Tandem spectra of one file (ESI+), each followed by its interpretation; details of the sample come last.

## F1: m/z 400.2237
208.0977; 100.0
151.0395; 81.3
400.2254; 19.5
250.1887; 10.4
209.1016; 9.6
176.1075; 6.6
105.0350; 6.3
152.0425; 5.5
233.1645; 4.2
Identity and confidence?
Likely formula C22H29N3O4 ([M+H]+, ion C22H30N3O4+). Estimated probability 0.70. Eluted at 220 s.
Fragment ions: 151.0395 C8H7O3+; 176.1075 C11H14NO+; 208.0977 C11H14NO3+; 233.1645 C14H21N2O+; 400.2254 precursor

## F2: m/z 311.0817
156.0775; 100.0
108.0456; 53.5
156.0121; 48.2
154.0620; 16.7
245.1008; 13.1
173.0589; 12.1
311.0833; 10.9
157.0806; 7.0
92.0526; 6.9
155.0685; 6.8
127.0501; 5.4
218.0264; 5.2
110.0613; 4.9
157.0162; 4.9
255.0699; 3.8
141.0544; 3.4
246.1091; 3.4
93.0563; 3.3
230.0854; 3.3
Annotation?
Likely Sulfadimethoxine, COc1cc(NS(=O)(=O)c2ccc(N)cc2)nc(OC)n1 (C12H14N4O4S, [M+H]+). Class: Benzene and substituted derivatives. Estimated probability 0.79. Eluted at 262 s.
Fragment ions: 92.0526 C3H10NS+; 108.0456 C6H6NO+; 110.0613 C6H8NO+; 127.0501 C5H7N2O2+; 154.0620 C6H8N3O2+ (*Nc1cc(OC)nc(OC)n1); 156.0121 C6H6NO2S+ (*S(=O)(=O)c1ccc(N)cc1); 156.0775 C6H10N3O2+ (*Nc1cc(OC)nc(OC)n1); 173.0589 C9H7N3O+•; 311.0833 precursor
Chance of each structure for C12H14N4O4S [M+H]+: 79% Sulfadimethoxine, COc1cc(NS(=O)(=O)c2ccc(N)cc2)nc(OC)n1; 9% sulphamoprine, COc1cc(OC)nc(NS(=O)(=O)c2ccc(N)cc2)n1; 5% Sulfadoxine, COc1ncnc(NS(=O)(=O)c2ccc(N)cc2)c1OC; 7% not listed

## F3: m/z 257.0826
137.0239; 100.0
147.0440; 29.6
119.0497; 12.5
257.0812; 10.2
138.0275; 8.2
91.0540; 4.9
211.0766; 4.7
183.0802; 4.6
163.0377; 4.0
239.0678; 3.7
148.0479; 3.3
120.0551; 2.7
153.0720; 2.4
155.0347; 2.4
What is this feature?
Likely isoliquiritigenin, O=C(C=Cc1ccc(O)cc1)c1ccc(O)cc1O or a close isomer (C15H12O4, [M+H]+). Class: Linear 1,3-diarylpropanoids. Estimated probability 0.87. Eluted at 312 s.
Fragment ions: 91.0540 C7H7+; 119.0497 C8H7O+; 137.0239 C7H5O3+; 147.0440 C9H7O2+; 183.0802 C13H11O+; 211.0766 C14H11O2+; 257.0812 precursor
Chance of each structure for C15H12O4 [M+H]+: 21% isoliquiritigenin, O=C(C=Cc1ccc(O)cc1)c1ccc(O)cc1O; 12% Liquiritigenin, O=C1CC(c2ccc(O)cc2)Oc2cc(O)ccc21; 67% not listed

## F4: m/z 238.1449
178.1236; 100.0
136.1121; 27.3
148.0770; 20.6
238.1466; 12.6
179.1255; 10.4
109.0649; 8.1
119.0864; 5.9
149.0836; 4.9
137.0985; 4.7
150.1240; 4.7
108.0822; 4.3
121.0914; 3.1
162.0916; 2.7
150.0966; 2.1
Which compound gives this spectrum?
Likely formula C13H19NO3 ([M+H]+, ion C13H20NO3+). Estimated probability 0.85. Eluted at 329 s.
Fragment ions: 108.0822 C7H10N+; 109.0649 C7H9O+; 119.0864 C9H11+; 136.1121 C9H14N+; 148.0770 C9H10NO+; 178.1236 C11H16NO+; 238.1466 precursor

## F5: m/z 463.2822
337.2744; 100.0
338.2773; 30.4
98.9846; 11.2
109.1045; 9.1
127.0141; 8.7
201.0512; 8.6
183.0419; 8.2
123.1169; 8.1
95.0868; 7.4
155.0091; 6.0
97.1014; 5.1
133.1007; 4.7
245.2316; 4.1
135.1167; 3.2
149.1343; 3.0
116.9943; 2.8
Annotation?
[M+H]+ of C23H43O7P; a weak lead is CCCCCC=CCC=CCCCCCCCC(=O)OCC(O)COP(=O)(O)OCC or something close to it. Class: Glycerophospholipids. Estimated probability 0.52. Eluted at 447 s.
Fragment ions: 95.0868 C7H11+; 97.1014 C7H13+; 98.9846 H4O4P+; 123.1169 C9H15+; 183.0419 C5H12O5P+; 337.2744 C21H37O3+
Chance of each structure for C23H43O7P [M+H]+: 41% CCCCCC=CCC=CCCCCCCCC(=O)OCC(O)COP(=O)(O)OCC; 5% CCCCCC=CCC=CCCCCCCCC(=O)OC(CO)COP(=O)(O)OCC (in silico); 54% not listed

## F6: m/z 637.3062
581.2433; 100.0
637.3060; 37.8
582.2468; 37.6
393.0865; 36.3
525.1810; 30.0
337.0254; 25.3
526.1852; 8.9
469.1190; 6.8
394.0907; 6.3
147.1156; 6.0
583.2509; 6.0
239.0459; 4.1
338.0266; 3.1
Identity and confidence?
Tentative composition C33H51O8P2+. Estimated probability 0.58. Eluted at 526 s.
Fragment ions: 239.0459 C4H17O7P2+; 337.0254 C11H15O8P2+; 393.0865 C15H23O8P2+; 469.1190 C21H27O8P2+; 525.1810 C25H35O8P2+; 581.2433 C29H43O8P2+; 637.3060 precursor
Chance of each structure for C33H50O8P2 [M+H]+: 47% CC(C)(C)c1ccc(OP2(=O)OCC3(CO2)COP(=O)(Oc2ccc(C(C)(C)C)cc2C(C)(C)C)OC3)c(C(C)(C)C)c1; 53% not listed

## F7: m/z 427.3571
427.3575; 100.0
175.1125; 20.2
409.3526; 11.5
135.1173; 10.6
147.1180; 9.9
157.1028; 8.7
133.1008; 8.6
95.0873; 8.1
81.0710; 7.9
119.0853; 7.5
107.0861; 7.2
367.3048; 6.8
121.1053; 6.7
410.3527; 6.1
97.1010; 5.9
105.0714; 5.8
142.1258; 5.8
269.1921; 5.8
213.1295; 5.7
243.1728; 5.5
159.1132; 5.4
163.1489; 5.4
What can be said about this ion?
Likely formula C29H46O2 ([M+H]+, ion C29H47O2+). Class: Steroids and steroid derivatives. Estimated probability 0.77. Eluted at 571 s.
Fragment ions: 81.0710 C6H9+; 97.1010 C7H13+; 107.0861 C8H11+; 119.0853 C9H11+; 133.1008 C10H13+; 135.1173 C10H15+; 147.1180 C11H15+; 157.1028 C12H13+; 163.1489 C12H19+; 175.1125 C12H15O+; 213.1295 C15H17O+; 269.1921 C19H25O+; 427.3575 precursor
Chance of each structure for C29H46O2 [M+H]+: 10% 7-Oxostigmasterol, CCC(C=CC(C)C1CCC2C3C(=O)C=C4CC(O)CCC4(C)C3CCC12C)C(C)C; 7% CCC(C)=C(C)CCC(C)C1CCC2C3C(=O)C=C4CC(O)CCC4(C)C3CCC12C; 6% C=C(C)C(CC)CCC(C)C1CCC2C3C(=O)C=C4CC(O)CCC4(C)C3CCC12C; 4% CC(CCC(C)C1CCC2C3C(=O)C=C4CC(O)CCC4(C)C3CCC12C)C1CC1C; 73% not listed

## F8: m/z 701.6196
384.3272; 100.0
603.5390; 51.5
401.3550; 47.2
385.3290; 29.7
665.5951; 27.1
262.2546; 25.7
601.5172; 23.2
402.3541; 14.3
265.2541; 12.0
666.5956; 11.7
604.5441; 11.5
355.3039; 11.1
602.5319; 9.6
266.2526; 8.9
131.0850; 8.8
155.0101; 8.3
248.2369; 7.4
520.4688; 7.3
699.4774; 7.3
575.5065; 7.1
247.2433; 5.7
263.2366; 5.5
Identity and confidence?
Tentative composition C44H81N2O4+. Estimated probability 0.67. Eluted at 577 s.
Fragment ions: 155.0101 C5H3N2O4+; 247.2433 C18H31+; 248.2369 C17H30N+; 262.2546 C18H32N+; 263.2366 C18H31O+; 265.2541 C18H33O+; 384.3272 C26H42NO+; 401.3550 C26H45N2O+; 575.5065 C37H67O4+; 602.5319 C42H68NO+; 603.5390 C39H71O4+
Chance of each structure for C44H80N2O4 [M+H]+: 14% CCCCCCC(O)CCCCCCCCCCC(=O)NCc1cccc(CNC(=O)CCCCCCCCCCC(O)CCCCCC)c1; 9% CCCCCCC(O)CCCCCCCCCCC(=O)NCc1ccc(CNC(=O)CCCCCCCCCCC(O)CCCCCC)cc1; 4% CCCC(O)CCCCCCCCCCCCCC(=O)NCc1cccc(CNC(=O)CCCCCCCCCCCCCC(O)CCC)c1; 3% CCC(O)CCCCCCCCCCCCCCC(=O)NCc1cccc(CNC(=O)CCCCCCCCCCCCCCC(O)CC)c1; 3% CCCC(O)CCCCCCCCCCCCCC(=O)NCc1ccc(CNC(=O)CCCCCCCCCCCCCC(O)CCC)cc1; 67% not listed

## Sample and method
Source given for the study: food metagenome
Acquired on: maXis
Sample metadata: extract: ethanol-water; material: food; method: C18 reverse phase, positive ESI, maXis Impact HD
Data set: GFOP - Food - Plate1-26;28
